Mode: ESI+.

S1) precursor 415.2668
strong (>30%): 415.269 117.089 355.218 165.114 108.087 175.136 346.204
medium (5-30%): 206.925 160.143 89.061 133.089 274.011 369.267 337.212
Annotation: By mass alone: 160.143 C7H18N3O+, 89.061 C4H9O2+. Commonly read as 89.061 (polyethylene glycol unit), though other structures fit. Retention 379 s.

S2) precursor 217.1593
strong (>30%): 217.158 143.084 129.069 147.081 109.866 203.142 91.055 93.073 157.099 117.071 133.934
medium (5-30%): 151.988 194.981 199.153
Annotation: Tentative composition C15H21O+. Much of the strong signal is not assigned to this ion. Retention 412 s.

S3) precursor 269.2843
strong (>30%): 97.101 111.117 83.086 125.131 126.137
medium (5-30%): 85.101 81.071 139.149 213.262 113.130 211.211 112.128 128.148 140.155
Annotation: C18H37O+; most likely C18H36O as [M+H]+. No structure assigned. Retention 412 s.
Peak assignments: 81.071 = C6H9+; 83.086 = C6H11+; 85.101 = C6H13+; 97.101 = C7H13+; 111.117 = C8H15+; 139.149 = C10H19+

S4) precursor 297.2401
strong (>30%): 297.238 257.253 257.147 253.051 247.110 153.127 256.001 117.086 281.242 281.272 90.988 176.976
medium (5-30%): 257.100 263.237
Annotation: Ion formula C16H34NaO3+; adduct and structure open. This ion alone may not settle the call. Much of the strong signal is not assigned to this ion. Retention 418 s.

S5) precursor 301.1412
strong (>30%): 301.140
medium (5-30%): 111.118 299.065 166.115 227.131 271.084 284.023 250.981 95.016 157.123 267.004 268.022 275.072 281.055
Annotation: Ion formula C16H22NaO4+; adduct and structure open. This ion alone may not settle the call. Retention 393 s.

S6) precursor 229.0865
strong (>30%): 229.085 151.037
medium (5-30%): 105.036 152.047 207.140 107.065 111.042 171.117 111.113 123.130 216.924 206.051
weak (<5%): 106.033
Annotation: C14H13O3+; most likely C14H12O3 as [M+H]+. No structure assigned. Much of the strong signal is not assigned to this ion. Retention 377 s.

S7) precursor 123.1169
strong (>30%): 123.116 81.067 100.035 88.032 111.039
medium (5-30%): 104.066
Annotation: Tentative composition C9H15+. This scan alone may not settle the call. Much of the strong signal is not assigned to this ion. Retention 387 s.

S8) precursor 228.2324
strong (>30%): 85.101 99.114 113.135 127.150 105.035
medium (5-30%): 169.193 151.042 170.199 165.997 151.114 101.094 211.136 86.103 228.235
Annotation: Ion formula C14H30NO+; adduct and structure open. This scan alone may not settle the call. Much of the strong signal is not assigned to this ion. Retention 409 s.

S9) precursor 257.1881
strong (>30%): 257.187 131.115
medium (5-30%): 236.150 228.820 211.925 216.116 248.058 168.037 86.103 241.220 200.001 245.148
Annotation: Ion formula C16H26NaO+; adduct and structure open. This ion alone may not settle the call. Much of the strong signal is not assigned to this ion. Retention 431 s.

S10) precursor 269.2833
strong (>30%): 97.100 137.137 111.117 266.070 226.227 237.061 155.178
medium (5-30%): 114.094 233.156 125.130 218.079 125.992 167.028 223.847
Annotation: Tentative composition C18H37O+. Much of the strong signal is not assigned to this ion. Retention 428 s.

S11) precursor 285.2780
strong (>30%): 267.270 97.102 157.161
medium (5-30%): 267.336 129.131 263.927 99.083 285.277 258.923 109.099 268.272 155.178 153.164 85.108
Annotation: Ion formula C18H37O2+; adduct and structure open. Retention 425 s.

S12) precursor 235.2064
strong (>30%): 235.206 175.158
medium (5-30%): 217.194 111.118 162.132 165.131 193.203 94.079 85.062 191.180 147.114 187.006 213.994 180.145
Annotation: Tentative composition C16H27O+. Much of the strong signal is not assigned to this ion. Retention 427 s.

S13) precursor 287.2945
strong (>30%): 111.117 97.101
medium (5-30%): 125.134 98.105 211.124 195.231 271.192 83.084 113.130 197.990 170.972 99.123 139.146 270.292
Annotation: Tentative composition C18H39O2+. Retention 415 s.

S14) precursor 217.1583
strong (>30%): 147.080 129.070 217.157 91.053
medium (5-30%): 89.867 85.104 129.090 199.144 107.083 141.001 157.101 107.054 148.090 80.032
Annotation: Ion formula C15H21O+; adduct and structure open. Retention 418 s.

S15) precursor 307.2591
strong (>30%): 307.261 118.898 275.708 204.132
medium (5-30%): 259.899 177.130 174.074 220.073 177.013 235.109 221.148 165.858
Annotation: Tentative composition C18H36NaO2+. This ion alone may not settle the call. Much of the strong signal is not assigned to this ion. Retention 431 s.

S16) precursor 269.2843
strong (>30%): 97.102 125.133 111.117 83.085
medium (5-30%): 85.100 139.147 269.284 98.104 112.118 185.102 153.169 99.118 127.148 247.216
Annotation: A weak lead: FOH 18:1, C18H36O, [M+H]+. Retention 413 s.
Peak assignments: 83.085 = C6H11+; 85.100 = C6H13+; 97.102 = C7H13+; 111.117 = C8H15+; 125.133 = C9H17+; 127.148 = C9H19+; 139.147 = C10H19+; 269.284 = C18H37O+ precursor

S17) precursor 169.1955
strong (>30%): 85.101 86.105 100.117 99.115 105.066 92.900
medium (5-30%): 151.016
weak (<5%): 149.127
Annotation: Tentative composition C12H25+. Retention 405 s.

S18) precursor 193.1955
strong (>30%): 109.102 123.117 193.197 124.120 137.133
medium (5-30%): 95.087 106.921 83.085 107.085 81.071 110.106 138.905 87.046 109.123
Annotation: Mass differences fit C4H8 to 137.133. By mass alone: 137.133 C10H17+, 123.117 C9H15+, 109.102 C8H13+, 107.085 C8H11+, 83.085 C6H11+, 81.071 C6H9+. Retention 385 s.

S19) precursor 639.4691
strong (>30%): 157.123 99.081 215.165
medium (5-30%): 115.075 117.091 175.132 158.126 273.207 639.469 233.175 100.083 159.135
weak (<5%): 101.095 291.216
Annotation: C33H67O11+; most likely C33H66O11 as [M+H]+. No structure assigned. Retention 390 s.
Peak assignments: 99.081 = C6H11O+; 101.095 = C6H13O+; 115.075 = C6H11O2+; 117.091 = C6H13O2+; 157.123 = C9H17O2+; 175.132 = C9H19O3+; 215.165 = C12H23O3+; 233.175 = C12H25O4+; 273.207 = C15H29O4+; 291.216 = C15H31O5+; 639.469 = C33H67O11+ precursor

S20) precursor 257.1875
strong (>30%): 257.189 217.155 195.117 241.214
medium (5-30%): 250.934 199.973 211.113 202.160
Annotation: Tentative composition C16H26NaO+. This ion alone may not settle the call. Retention 424 s.

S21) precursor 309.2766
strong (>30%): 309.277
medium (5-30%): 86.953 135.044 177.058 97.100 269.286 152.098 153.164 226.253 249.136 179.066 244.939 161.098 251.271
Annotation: Ion formula C20H37O2+; adduct and structure open. This scan alone may not settle the call. Retention 415 s.

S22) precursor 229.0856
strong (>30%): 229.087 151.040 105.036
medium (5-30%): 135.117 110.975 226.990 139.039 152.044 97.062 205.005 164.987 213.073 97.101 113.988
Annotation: C14H13O3+; most likely C14H12O3 as [M+H]+. No structure assigned. Retention 376 s.

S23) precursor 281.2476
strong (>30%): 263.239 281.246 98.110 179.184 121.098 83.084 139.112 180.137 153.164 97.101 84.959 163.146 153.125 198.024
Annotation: Ion formula C18H33O2+; adduct and structure open. Much of the strong signal is not assigned to this ion. Retention 379 s.

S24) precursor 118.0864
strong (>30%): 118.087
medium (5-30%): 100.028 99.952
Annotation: Tentative composition C5H12NO2+. This scan alone may not settle the call. Retention 417 s.

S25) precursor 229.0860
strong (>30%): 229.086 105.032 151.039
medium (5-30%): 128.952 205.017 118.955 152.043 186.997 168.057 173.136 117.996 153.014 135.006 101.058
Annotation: C14H13O3+; most likely C14H12O3 as [M+H]+. No structure assigned. Retention 380 s.

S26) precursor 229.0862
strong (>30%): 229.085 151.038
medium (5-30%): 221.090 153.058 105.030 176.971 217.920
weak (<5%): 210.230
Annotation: Tentatively oxybenzone, COc1ccc(C(=O)c2ccccc2)c(O)c1 (C14H12O3, [M+H]+). Retention 420 s.

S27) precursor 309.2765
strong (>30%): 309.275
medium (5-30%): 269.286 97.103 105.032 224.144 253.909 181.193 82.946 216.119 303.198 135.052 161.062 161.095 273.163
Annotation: Tentative composition C20H37O2+. This scan alone may not settle the call. Retention 413 s.

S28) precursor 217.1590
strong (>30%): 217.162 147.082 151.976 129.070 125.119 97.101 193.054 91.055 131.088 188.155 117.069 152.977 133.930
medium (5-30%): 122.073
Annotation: By mass alone: 129.070 C10H9+, 97.101 C7H13+, 91.055 C7H7+. Commonly read as 91.055 (benzyl or tropylium), though other structures fit. Retention 421 s.

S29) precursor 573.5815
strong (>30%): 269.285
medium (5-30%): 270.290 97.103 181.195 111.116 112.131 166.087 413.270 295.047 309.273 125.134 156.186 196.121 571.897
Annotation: By mass alone: 111.116 C8H15+. Retention 419 s.

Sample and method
Study organism: Homo sapiens
MS platform: maXis
Study design: Personal beauty products brought in by volunteers were analysed by LC-MS/MS to catalogue ingredients that later appear on skin. The products were sampled before the study (T0) and when volunteers returned to their normal routine (weeks 7-9). Each run is one product from one volunteer.
Material: personal beauty product
Method: UPLC-Q-TOF maXis positive mode
Project: Personal Beauty products used during T0 and T7-T9
